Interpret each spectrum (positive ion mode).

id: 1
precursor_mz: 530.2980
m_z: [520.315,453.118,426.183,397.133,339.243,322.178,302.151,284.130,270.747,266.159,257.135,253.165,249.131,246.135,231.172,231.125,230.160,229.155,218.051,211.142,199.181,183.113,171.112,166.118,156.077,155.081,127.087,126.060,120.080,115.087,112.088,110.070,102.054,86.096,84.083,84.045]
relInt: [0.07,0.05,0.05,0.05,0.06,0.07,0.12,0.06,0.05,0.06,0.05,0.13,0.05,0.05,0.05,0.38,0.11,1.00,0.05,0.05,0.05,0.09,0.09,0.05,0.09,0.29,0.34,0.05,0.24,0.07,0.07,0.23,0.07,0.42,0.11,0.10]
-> Ion formula probably C27H40N5O6+. This scan alone may not settle the call. Observed at 2.8 min.
Candidates for C27H39N5O6 [M+H]+, with the chance of each: CCC(C)C(NC(=O)C1CCCN1C(=O)C(Cc1ccccc1)NC(=O)C1CCCN1C(=O)CN)C(=O)O, p=0.11; CC(C)CC(NC(=O)C1CCCN1C(=O)C(Cc1ccccc1)NC(=O)C1CCCN1C(=O)CN)C(=O)O, p=0.03; something else, p=0.86
Assigned peaks: 339.243: C22H31N2O+; 302.151: C16H20N3O3+; 284.130: C17H18NO3+; 231.125: C12H15N4O+; 229.155: C11H21N2O3+; 199.181: C11H23N2O+; 183.113: C9H15N2O2+; 156.077: C6H10N3O2+; 155.081: C7H11N2O2+; 127.087: C6H11N2O+; 115.087: C5H11N2O+; 112.088: C5H10N3+; 86.096: C5H12N+; 84.045: C4H6NO+

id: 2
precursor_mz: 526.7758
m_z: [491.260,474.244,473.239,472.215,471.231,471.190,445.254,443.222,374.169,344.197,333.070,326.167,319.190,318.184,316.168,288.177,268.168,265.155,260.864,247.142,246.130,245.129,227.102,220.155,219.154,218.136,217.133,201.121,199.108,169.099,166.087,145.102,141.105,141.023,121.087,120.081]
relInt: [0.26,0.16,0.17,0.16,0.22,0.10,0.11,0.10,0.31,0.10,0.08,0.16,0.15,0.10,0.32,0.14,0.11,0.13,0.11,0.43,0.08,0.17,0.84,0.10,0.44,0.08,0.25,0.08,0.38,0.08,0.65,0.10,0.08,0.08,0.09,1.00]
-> By mass alone: 166.087 C9H12NO2+, 145.102 C11H13+, 120.081 C8H10N+. Commonly read as 120.081 (phenylalanine immonium), though other structures fit. Observed at 3.5 min.

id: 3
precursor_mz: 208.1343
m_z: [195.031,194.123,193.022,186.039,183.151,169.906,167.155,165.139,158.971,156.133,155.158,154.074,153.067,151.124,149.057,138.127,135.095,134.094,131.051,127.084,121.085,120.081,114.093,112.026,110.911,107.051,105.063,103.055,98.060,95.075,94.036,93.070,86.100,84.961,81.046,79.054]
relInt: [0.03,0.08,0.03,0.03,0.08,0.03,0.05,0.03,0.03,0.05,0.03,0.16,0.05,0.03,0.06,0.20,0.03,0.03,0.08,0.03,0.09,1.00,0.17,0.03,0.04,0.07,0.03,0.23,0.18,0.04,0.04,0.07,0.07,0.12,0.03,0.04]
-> Composition C12H18NO2+; not identified further. This scan alone may not settle the call. Observed at 2.7 min.
Assigned peaks: 138.127: C9H16N+ (loss of C3H2O2); 120.081: C8H10N+ (loss of C4H8O2); 103.055: C8H7+; 98.060: C5H8NO+; 93.070: C7H9+; 79.054: C6H7+

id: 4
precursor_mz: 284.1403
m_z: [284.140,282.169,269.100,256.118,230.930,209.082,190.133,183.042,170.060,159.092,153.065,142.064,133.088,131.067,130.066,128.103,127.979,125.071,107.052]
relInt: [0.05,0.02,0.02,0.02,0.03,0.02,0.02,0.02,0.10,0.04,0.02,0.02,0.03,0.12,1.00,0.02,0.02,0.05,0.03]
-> Tentatively cyclo(L-Trp-L-Pro), O=C1NC(Cc2c[nH]c3ccccc23)C(=O)N2CCCC12 or a related isomer (C16H17N3O2, [M+H]+). This scan alone may not settle the call. Observed at 2.9 min.
Candidates for C16H17N3O2 [M+H]+, with the chance of each: cyclo(L-Trp-L-Pro), O=C1NC(Cc2c[nH]c3ccccc23)C(=O)N2CCCC12, p=0.52; CC=C1NC(=O)C(Cc2c[nH]c3ccccc23)N(C)C1=O, p=0.04; something else, p=0.44
Assigned peaks: 284.140: precursor; 170.060: C11H8NO+; 130.066: C9H8N+; 125.071: C6H9N2O+

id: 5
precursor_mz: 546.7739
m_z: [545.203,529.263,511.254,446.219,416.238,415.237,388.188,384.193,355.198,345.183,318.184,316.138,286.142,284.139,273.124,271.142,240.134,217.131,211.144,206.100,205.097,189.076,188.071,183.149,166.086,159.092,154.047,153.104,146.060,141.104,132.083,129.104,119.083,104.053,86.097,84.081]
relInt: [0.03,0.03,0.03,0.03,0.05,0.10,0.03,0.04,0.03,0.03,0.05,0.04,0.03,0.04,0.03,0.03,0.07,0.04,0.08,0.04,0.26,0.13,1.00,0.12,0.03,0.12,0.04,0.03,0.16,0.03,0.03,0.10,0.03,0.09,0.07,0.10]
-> By mass alone: 159.092 C10H11N2+, 86.097 C5H12N+, 84.081 C5H10N+. Observed at 2.7 min.

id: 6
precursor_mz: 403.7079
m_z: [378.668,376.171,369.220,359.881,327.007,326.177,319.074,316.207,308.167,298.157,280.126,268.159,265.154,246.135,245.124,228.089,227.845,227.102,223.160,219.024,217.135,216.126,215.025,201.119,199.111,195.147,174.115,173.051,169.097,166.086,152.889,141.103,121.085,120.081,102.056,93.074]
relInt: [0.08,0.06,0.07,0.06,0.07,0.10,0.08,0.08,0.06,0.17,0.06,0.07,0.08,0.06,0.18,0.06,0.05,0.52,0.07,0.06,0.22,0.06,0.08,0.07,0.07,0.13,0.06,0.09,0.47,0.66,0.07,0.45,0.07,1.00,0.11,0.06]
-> By mass alone: 141.103 C7H13N2O+, 120.081 C8H10N+. Commonly read as 120.081 (phenylalanine immonium), though other structures fit. Observed at 3.1 min.

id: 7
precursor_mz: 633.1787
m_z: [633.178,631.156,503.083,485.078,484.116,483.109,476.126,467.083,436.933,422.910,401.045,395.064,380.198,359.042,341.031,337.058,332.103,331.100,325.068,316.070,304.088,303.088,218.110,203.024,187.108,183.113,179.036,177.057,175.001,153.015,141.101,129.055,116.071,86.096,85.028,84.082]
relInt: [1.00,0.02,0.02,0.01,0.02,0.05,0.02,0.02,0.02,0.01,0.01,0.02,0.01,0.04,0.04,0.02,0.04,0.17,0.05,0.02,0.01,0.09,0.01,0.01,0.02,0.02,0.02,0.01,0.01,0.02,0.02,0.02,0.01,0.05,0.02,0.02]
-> By mass alone: 116.071 C5H10NO2+, 86.096 C5H12N+, 85.028 C4H5O2+. Commonly read as 86.096 (leucine or isoleucine immonium), though other structures fit. Observed at 2.8 min.

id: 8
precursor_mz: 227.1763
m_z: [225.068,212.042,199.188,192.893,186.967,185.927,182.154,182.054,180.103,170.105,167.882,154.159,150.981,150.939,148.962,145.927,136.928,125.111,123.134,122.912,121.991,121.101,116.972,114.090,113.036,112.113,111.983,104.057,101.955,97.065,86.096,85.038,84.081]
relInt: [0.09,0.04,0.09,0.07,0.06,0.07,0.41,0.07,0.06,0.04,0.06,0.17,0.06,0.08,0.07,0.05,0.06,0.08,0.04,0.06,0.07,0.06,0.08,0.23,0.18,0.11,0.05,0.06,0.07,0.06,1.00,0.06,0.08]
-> Ion formula probably C12H23N2O2+. Class: Carboxylic acids and derivatives. Observed at 3.2 min.
Assigned peaks: 182.154: C11H20NO+ (loss of CH3NO); 154.159: C10H20N+ (loss of C2H3NO2); 121.101: C9H13+; 113.036: C4H5N2O2+; 112.113: C7H14N+; 97.065: C6H9O+; 86.096: C5H12N+; 84.081: C5H10N+

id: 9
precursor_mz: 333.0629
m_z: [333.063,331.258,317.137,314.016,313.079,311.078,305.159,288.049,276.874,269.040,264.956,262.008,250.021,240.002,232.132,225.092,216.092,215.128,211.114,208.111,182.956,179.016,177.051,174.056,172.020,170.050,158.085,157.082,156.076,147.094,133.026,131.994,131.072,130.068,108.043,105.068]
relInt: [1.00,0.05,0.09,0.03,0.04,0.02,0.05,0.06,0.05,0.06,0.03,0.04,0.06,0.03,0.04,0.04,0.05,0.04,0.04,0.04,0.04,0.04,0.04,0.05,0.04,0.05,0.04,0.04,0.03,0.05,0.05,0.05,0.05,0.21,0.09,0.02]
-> Composition C12H14N4NaO4S+; not identified further. Another ion of the same compound would help confirm this. Observed at 3.4 min.

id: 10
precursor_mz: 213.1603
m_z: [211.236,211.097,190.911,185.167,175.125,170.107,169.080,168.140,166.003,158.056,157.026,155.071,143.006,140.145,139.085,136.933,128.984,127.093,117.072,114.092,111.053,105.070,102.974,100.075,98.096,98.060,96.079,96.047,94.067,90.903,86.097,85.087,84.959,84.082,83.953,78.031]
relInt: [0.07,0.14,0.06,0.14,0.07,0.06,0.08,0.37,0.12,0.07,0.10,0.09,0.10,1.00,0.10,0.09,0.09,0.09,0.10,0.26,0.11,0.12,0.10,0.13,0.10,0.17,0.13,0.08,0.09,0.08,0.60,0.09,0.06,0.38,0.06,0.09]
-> Ion formula probably C11H21N2O2+. Much of the strong signal is not assigned to this ion. Observed at 2.9 min.

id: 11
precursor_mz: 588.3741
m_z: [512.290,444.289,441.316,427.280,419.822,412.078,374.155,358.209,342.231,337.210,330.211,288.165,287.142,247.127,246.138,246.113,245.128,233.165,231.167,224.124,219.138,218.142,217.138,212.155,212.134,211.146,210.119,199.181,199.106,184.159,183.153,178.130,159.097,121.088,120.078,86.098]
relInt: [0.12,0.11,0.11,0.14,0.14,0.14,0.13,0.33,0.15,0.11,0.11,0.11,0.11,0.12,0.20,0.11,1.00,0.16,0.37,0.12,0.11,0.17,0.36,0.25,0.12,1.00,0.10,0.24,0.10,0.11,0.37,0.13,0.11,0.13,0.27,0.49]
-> Ion formula probably C31H50N5O6+. Observed at 3.2 min.
Candidates for C31H49N5O6 [M+H]+, with the chance of each: CCC(C)C(NC(=O)C1CCCN1C(=O)C(N)Cc1ccccc1)C(=O)NC(C(=O)NC(CC(C)C)C(=O)O)C(C)C (in silico), p=0.05; CCC(C)C(NC(=O)C1CCCN1C(=O)C(N)Cc1ccccc1)C(=O)NC(CC(C)C)C(=O)NC(C(=O)O)C(C)C, p=0.05; CCC(C)C(NC(=O)C(NC(=O)C1CCCN1C(=O)C(N)Cc1ccccc1)C(C)CC)C(=O)NC(C(=O)O)C(C)C, p=0.04; CC(C)CC(N)C(=O)NC(Cc1ccccc1)C(=O)N1CCCC1C(=O)NC(CC(C)C)C(=O)NC(C(=O)O)C(C)C (in silico), p=0.03; something else, p=0.83
Assigned peaks: 512.290: C29H40N2O6+•; 441.316: C30H39N3+•; 427.280: C22H39N2O6+; 358.209: C15H28N5O5+; 337.210: C13H29N4O6+; 246.138: C14H18N2O2+•; 246.113: C14H16NO3+; 233.165: C14H21N2O+; 224.124: C7H18N3O5+; 219.138: C14H19O2+; 199.181: C11H23N2O+; 199.106: C7H13N5O2+•; 178.130: C5H16N5O2+; 121.088: C8H11N+•; 86.098: C5H12N+

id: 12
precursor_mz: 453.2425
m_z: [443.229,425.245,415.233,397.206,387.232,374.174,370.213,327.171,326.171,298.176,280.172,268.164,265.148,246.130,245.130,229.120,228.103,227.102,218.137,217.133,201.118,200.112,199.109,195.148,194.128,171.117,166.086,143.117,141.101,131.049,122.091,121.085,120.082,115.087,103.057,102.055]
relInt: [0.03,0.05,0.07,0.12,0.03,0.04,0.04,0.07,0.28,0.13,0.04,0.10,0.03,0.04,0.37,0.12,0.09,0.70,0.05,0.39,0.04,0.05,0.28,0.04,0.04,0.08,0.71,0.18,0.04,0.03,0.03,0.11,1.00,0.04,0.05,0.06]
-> By mass alone: 171.117 C13H15+, 120.082 C8H10N+, 102.055 C4H8NO2+. Commonly read as 120.082 (phenylalanine immonium), though other structures fit. Observed at 3.2 min.

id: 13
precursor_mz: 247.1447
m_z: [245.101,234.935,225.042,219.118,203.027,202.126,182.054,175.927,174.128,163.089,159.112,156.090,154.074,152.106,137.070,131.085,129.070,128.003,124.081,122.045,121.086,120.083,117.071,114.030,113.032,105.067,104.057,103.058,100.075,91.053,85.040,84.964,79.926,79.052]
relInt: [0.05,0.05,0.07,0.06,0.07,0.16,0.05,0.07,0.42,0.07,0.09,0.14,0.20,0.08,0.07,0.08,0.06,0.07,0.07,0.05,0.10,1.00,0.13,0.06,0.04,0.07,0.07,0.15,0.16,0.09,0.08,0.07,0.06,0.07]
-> Ion formula probably C14H19N2O2+. Much of the strong signal is not assigned to this ion. Observed at 3.0 min.

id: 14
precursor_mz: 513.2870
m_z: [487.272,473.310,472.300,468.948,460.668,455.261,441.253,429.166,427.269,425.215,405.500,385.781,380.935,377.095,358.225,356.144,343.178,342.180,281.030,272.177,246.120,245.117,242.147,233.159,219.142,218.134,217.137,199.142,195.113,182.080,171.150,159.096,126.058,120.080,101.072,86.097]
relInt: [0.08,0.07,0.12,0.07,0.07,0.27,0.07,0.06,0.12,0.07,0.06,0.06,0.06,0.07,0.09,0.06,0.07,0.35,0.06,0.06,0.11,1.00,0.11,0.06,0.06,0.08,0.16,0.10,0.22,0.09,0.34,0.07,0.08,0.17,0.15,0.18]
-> By mass alone: 171.150 C9H19N2O+, 101.072 C4H9N2O+, 86.097 C5H12N+. Commonly read as 86.097 (leucine or isoleucine immonium), though other structures fit. Observed at 2.9 min.

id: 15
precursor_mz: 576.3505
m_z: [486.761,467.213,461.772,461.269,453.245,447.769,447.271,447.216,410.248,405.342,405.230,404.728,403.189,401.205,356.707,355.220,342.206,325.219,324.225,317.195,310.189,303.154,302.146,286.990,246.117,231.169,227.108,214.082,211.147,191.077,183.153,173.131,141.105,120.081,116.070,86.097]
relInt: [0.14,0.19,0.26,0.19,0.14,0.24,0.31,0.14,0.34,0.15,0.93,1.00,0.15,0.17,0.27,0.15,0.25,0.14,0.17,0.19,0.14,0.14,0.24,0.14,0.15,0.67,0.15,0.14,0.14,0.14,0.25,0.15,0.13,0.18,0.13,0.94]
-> By mass alone: 120.081 C8H10N+, 116.070 C5H10NO2+, 86.097 C5H12N+. Commonly read as 120.081 (phenylalanine immonium), 86.097 (leucine or isoleucine immonium), though other structures fit. Observed at 3.0 min.

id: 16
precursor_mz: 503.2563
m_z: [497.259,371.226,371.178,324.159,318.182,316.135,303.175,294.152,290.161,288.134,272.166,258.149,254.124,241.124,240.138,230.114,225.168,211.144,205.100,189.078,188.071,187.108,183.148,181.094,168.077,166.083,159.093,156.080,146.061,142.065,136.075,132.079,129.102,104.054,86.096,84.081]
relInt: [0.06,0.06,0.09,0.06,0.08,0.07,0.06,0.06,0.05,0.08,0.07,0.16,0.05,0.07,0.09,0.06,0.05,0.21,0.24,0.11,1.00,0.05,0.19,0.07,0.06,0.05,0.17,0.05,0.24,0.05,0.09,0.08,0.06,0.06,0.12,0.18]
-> By mass alone: 168.077 C7H10N3O2+, 142.065 C10H8N+, 86.096 C5H12N+, 84.081 C5H10N+. Commonly read as 84.081 (lysine or pipecolate immonium), though other structures fit. Observed at 2.7 min.

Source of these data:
Species: Fusobacterium nucleatum
MS platform: maXis
Material: bacterial culture
Extract: methanol
Medium: fecal culture medium with bile salts
Time: 72 h anaerobic incubation
Method: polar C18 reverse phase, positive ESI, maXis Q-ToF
Strain: Fusobacterium nucleatum subsp. animalis F0419
Data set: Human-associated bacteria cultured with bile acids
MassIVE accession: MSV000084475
